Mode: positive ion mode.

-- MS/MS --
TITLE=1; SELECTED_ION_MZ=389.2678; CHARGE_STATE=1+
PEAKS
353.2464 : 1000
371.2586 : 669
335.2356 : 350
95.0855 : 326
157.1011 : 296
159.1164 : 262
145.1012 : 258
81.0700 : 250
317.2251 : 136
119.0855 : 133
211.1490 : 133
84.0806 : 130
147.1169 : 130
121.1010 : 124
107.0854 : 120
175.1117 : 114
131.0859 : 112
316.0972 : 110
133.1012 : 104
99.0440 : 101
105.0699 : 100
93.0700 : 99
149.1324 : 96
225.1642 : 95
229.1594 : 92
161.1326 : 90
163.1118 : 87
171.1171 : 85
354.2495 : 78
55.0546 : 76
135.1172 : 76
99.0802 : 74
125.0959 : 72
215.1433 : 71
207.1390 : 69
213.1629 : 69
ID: Precursor loses H2O to 371.2586, 2 H2O to 353.2464, 3 H2O to 335.2356. By mass alone: 171.1171 C13H15+, 163.1118 C11H15O+, 161.1326 C12H17+, 159.1164 C12H15+, 157.1011 C12H13+, 149.1324 C11H17+, 147.1169 C11H15+, 145.1012 C11H13+, 135.1172 C10H15+, 133.1012 C10H13+, 131.0859 C10H11+, 125.0959 C8H13O+, 121.1010 C9H13+, 119.0855 C9H11+, 107.0854 C8H11+, 105.0699 C8H9+, 99.0802 C6H11O+, 99.0440 C5H7O2+, 95.0855 C7H11+, 93.0700 C7H9+, 84.0806 C5H10N+, 81.0700 C6H9+, 55.0546 C4H7+. No formula scored well. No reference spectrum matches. Elutes at 262 s.

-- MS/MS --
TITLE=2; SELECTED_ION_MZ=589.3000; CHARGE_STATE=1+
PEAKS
464.2176 : 1000 <C26H30N3O5+>
465.2238 : 536 <C26H31N3O5+•>
348.2071 : 464 <C22H26N3O+>
346.1918 : 427 <C22H24N3O+>
589.3036 : 242 <precursor>
333.1821 : 228 <C18H25N2O4+>
299.1395 : 183 <C17H19N2O3+>
406.2122 : 176 <C24H28N3O3+>
421.2356 : 171
301.1551 : 97 <C17H21N2O3+>
405.2042 : 97
466.2303 : 69
392.1971 : 67 <C23H26N3O3+>
180.1018 : 64 <C10H14NO2+>
484.6936 : 59
81.0698 : 58 <C6H9+>
84.0810 : 53 <C5H10N+>
62.0943 : 45
486.9721 : 43
396.2330 : 42 <C28H30NO+>
59.0774 : 37
65.9331 : 36
ID: Likely formula C33H40N4O6 ([M+H]+, ion C33H41N4O6+). Likely class: Tetrapyrroles and derivatives. Elutes at 261 s.
Structure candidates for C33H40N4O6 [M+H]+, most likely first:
- CC=C1C(=CC2=NC(=Cc3[nH]c(CC4NC(=O)C(CC)=C4C)c(C)c3CCC(=O)O)C(CCC(=O)O)=C2C)NC(=O)C1C (in silico), p=10%
- none of these, p=90%

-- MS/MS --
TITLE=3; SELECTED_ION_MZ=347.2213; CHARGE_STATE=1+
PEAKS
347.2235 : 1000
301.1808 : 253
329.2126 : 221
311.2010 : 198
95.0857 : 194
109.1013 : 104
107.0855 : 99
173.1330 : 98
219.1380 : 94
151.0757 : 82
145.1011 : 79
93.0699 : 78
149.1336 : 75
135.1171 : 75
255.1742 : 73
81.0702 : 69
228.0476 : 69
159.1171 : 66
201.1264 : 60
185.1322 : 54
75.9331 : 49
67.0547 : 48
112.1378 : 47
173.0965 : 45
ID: Precursor loses 2 H2O to 311.2010, C2H6O to 301.1808. By mass alone: 173.1330 C13H17+, 159.1171 C12H15+, 151.0757 C9H11O2+, 145.1011 C11H13+, 135.1171 C10H15+, 109.1013 C8H13+, 107.0855 C8H11+, 95.0857 C7H11+, 93.0699 C7H9+, 81.0702 C6H9+, 67.0547 C5H7+. No formula scored well. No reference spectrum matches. Elutes at 263 s.

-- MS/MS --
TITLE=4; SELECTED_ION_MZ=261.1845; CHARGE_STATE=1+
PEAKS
261.1849 : 1000 <precursor>
214.2165 : 869
159.1169 : 481 <C12H15+>
133.1013 : 474 <C10H13+>
121.1013 : 363 <C9H13+>
81.0699 : 355 <C6H9+>
145.1010 : 335 <C11H13+>
93.0700 : 324 <C7H9+>
119.0855 : 216 <C9H11+>
225.1635 : 209 <C17H21+>
105.0696 : 206 <C8H9+>
131.0851 : 194 <C10H11+>
107.0855 : 194 <C8H11+>
243.1733 : 189 <C17H23O+>
95.0855 : 183 <C7H11+>
147.1169 : 178 <C11H15+>
161.1324 : 176 <C12H17+>
173.1321 : 172 <C13H17+>
98.9838 : 141
201.1641 : 141 <C15H21+>
187.1111 : 133 <C13H15O+>
160.1234 : 122
79.0542 : 103 <C6H7+>
187.1474 : 102 <C14H19+>
135.1169 : 100 <C10H15+>
101.0594 : 99 <C5H9O2+>
118.0856 : 98
67.0545 : 98 <C5H7+>
228.2077 : 98
91.0542 : 98 <C7H7+>
58.0655 : 92
107.9323 : 87
87.0941 : 81
ID: Composition C17H25O2+; not identified further. Elutes at 263 s.

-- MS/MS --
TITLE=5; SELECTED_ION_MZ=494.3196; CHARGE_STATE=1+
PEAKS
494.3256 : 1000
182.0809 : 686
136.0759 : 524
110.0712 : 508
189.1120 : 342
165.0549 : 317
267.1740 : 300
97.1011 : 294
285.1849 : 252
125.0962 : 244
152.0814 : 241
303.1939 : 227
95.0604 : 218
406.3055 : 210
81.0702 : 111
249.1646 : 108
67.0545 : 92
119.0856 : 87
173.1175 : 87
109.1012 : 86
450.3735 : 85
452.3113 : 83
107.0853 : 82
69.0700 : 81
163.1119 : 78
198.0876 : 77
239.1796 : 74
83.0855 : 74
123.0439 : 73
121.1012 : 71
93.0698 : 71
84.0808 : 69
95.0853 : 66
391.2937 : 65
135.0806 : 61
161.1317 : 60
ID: By mass alone: 173.1175 C9H17O3+, 163.1119 C11H15O+, 161.1317 C12H17+, 152.0814 C7H10N3O+, 136.0759 C8H10NO+, 135.0806 C9H11O+, 125.0962 C8H13O+, 123.0439 C7H7O2+, 121.1012 C9H13+, 119.0856 C9H11+, 110.0712 C5H8N3+, 109.1012 C8H13+, 107.0853 C8H11+, 97.1011 C7H13+, 95.0853 C7H11+, 95.0604 C5H7N2+, 93.0698 C7H9+, 84.0808 C5H10N+, 83.0855 C6H11+, 81.0702 C6H9+, 69.0700 C5H9+, 67.0545 C5H7+. No formula scored well. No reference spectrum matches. Elutes at 263 s.

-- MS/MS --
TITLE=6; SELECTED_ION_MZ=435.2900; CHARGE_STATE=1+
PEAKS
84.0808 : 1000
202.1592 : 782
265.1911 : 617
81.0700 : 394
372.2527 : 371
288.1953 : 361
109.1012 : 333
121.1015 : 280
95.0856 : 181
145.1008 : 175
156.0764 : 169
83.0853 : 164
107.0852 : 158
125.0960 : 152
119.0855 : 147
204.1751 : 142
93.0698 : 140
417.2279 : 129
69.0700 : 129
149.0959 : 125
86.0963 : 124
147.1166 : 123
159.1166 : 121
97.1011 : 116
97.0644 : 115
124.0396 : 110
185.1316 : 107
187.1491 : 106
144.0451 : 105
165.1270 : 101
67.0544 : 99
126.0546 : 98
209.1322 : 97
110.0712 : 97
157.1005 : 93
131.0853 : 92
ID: By mass alone: 159.1166 C12H15+, 157.1005 C12H13+, 156.0764 C6H10N3O2+, 149.0959 C10H13O+, 147.1166 C11H15+, 145.1008 C11H13+, 131.0853 C10H11+, 125.0960 C8H13O+, 124.0396 C6H6NO2+, 121.1015 C9H13+, 119.0855 C9H11+, 110.0712 C5H8N3+, 109.1012 C8H13+, 107.0852 C8H11+, 97.1011 C7H13+, 95.0856 C7H11+, 93.0698 C7H9+, 86.0963 C5H12N+, 84.0808 C5H10N+, 83.0853 C6H11+, 81.0700 C6H9+, 69.0700 C5H9+, 67.0544 C5H7+. No formula scored well. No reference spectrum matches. Elutes at 262 s.

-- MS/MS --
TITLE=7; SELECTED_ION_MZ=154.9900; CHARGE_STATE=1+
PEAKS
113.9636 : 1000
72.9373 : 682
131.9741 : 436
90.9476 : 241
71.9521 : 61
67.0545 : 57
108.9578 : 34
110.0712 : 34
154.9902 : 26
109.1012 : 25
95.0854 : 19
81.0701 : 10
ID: Reads as inorganic or metal-containing ion. Elutes at 263 s.

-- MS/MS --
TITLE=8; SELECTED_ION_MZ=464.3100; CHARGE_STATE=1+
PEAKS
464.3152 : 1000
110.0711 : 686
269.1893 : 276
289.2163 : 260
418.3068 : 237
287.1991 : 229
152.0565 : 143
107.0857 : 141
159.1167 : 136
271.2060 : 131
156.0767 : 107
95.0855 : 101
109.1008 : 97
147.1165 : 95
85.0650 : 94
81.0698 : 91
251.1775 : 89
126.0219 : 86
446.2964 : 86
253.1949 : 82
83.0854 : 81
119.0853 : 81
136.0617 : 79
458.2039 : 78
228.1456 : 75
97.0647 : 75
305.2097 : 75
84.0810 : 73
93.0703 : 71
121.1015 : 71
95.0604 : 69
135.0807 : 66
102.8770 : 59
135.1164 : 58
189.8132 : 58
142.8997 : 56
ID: By mass alone: 159.1167 C12H15+, 156.0767 C6H10N3O2+, 147.1165 C11H15+, 136.0617 C5H6N5+, 135.1164 C10H15+, 135.0807 C9H11O+, 121.1015 C9H13+, 119.0853 C9H11+, 110.0711 C5H8N3+, 109.1008 C8H13+, 107.0857 C8H11+, 97.0647 C6H9O+, 95.0855 C7H11+, 95.0604 C5H7N2+, 93.0703 C7H9+, 85.0650 C5H9O+, 84.0810 C5H10N+, 83.0854 C6H11+, 81.0698 C6H9+. Formula candidates: C25H42N3O5+, score 0.49. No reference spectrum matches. Elutes at 263 s.

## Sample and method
Species: Mus musculus
Instrument: Q Exactive
Study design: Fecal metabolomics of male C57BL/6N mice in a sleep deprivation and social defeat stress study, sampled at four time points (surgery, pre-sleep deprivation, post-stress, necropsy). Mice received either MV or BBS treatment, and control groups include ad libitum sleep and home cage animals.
Material: stool
Method: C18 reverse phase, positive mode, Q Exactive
Treatment: BBS (control)
Time: post stress
Sleep: ad libitum
Extract: methanol-water (1:1)
Latitude and longitude as deposited: 42.06 N, 87.67 W
Strain: C57BL/6N
Title: ONR Primary - Stool
Tags: sleep, GNPS, ONR, Stool, Metabolomics
Repository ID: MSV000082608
